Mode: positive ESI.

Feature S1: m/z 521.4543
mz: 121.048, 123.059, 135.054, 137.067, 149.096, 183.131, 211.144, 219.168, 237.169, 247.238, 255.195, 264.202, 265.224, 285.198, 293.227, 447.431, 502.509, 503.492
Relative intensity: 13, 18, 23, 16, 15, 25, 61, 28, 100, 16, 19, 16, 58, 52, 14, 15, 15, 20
Ion formula C33H61O4+; adduct and structure open. This scan alone may not settle the call. Some main peaks are unassigned, so the spectrum may be mixed. Observed at 66.1 min.

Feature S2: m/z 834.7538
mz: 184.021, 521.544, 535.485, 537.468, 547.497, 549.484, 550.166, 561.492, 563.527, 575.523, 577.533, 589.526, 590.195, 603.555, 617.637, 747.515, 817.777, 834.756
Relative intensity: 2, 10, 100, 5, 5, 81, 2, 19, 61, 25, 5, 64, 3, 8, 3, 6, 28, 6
Ion formula C52H100NO6+; adduct and structure open. Observed at 66.6 min.

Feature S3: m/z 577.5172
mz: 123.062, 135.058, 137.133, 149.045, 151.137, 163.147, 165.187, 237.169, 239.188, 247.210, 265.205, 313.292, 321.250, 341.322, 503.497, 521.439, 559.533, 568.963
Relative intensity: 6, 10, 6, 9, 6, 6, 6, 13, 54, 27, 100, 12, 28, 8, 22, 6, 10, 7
Best ion formula, uncertain: C37H69O4+. This scan alone may not settle the call. Some main peaks are unassigned, so the spectrum may be mixed. Observed at 66.3 min.

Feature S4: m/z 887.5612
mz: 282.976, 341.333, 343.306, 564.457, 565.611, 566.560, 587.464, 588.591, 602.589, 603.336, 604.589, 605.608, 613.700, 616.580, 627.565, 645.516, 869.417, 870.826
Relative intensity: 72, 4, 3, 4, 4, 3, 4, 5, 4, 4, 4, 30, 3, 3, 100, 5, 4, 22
Ion C45H85NaO13P+, likely [M+Na]+ of C45H85O13P; structure open. Class: Glycerophospholipids. This scan alone may not settle the call. Estimated probability 0.89. Observed at 66.6 min.
Assigned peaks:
m/z 627.565 C40H76NaO3+

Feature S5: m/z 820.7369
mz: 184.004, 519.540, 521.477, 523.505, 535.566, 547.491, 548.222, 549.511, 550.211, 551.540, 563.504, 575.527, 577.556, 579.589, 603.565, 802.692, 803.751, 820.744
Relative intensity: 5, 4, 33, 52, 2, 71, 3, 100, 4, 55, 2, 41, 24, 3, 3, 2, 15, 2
Best ion formula, uncertain: C51H98NO6+. Estimated probability 0.75. Observed at 66.9 min.
Assigned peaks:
m/z 820.744 C51H98NO6+ (precursor)
m/z 577.556 C38H73O3+
m/z 575.527 C37H69NO3+•
m/z 551.540 C36H71O3+
m/z 547.491 C32H67O6+
m/z 523.505 C34H67O3+

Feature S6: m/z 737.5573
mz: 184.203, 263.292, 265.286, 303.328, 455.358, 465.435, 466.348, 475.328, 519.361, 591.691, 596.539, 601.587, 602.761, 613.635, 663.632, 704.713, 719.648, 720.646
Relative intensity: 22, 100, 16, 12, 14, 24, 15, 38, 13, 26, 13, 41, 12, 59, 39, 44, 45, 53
Best ion formula, uncertain: C42H78N2O6P+. This scan alone may not settle the call. Some main peaks are unassigned, so the spectrum may be mixed. Observed at 66.9 min.

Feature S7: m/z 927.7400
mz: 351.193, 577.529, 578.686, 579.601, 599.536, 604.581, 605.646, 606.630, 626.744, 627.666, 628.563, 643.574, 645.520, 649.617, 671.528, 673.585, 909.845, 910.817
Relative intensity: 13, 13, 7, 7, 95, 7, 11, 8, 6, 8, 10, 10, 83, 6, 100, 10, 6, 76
Ion formula C59H100NaO6+; adduct and structure open. Class: Glycerolipids. This scan alone may not settle the call. Estimated probability 0.96. Observed at 67.0 min.
Assigned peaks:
m/z 673.585 C45H78NaO2+
m/z 645.520 C42H70NaO3+
m/z 599.536 C38H72NaO3+
m/z 577.529 C39H70NaO+
m/z 351.193 C21H28NaO3+

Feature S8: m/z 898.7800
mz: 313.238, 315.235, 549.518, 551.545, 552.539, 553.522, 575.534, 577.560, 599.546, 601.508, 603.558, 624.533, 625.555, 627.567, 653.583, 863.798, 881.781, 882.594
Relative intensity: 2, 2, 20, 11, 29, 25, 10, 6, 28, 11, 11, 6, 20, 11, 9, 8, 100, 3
Ion formula C57H104NO6+; adduct and structure open. Class: Glycerolipids. This scan alone may not settle the call. Estimated probability 0.98. Observed at 66.8 min.
Assigned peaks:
m/z 881.781 C57H103NO5+•
m/z 653.583 C44H77O3+
m/z 627.567 C42H75O3+
m/z 625.555 C42H73O3+
m/z 624.533 C41H70NO3+
m/z 601.508 C38H67NO4+•
m/z 553.522 C38H67NO+•

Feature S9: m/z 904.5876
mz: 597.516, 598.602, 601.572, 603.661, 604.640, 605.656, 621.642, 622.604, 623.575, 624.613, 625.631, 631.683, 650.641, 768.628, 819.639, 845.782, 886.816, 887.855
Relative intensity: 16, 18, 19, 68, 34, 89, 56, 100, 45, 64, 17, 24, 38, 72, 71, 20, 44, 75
Best ion formula, uncertain: C47H87NO13P+. Observed at 66.4 min.

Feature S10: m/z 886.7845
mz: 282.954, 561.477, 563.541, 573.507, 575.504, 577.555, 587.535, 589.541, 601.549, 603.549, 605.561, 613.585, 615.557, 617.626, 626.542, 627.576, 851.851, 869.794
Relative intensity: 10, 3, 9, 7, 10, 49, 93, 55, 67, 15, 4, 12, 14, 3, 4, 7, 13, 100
Best ion formula, uncertain: C56H104NO6+. Observed at 67.0 min.

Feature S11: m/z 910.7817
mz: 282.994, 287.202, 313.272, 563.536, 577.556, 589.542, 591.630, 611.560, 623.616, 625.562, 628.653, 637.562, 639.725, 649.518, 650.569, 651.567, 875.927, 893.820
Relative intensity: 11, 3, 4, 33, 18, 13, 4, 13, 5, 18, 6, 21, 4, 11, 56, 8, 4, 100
Best ion formula, uncertain: C58H104NO6+. Observed at 66.8 min.

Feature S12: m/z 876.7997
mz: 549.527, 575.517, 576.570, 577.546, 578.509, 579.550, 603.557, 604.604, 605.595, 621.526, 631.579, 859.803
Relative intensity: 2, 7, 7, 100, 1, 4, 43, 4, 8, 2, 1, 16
Best ion formula, uncertain: C55H106NO6+. This scan alone may not settle the call. Observed at 67.1 min.

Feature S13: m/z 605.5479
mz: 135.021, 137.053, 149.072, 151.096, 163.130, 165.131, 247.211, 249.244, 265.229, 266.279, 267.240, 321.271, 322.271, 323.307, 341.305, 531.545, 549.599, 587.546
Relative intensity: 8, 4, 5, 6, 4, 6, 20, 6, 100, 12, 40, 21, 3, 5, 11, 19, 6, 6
Ion formula C39H73O4+; adduct and structure open. This scan alone may not settle the call. Observed at 66.7 min.

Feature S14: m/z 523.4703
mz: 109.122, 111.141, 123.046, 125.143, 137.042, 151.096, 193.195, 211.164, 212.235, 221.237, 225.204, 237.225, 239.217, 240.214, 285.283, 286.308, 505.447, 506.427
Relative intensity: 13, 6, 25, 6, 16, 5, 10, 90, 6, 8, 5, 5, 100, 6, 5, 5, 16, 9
Ion formula C33H63O4+; adduct and structure open. This scan alone may not settle the call. Observed at 66.4 min.

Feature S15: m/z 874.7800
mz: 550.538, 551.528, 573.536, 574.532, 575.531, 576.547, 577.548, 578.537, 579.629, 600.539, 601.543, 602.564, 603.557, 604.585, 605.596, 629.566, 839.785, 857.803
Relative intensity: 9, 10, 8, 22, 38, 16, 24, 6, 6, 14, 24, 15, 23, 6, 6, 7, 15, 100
Ion formula C55H104NO6+; adduct and structure open. This scan alone may not settle the call. Observed at 66.5 min.

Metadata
Sample origin: Homo sapiens
Instrument: LTQ Orbitrap Velos
Preparation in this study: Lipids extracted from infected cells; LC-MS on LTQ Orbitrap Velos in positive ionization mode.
Treatment: icSARS-CoV delta ORF6 mutant infection
Strain: 2B4
Method: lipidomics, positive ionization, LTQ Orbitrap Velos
Dose: MOI 5
Material: cells
Time: 36 h post-infection
Title: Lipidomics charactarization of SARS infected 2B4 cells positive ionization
Tags: proteomics
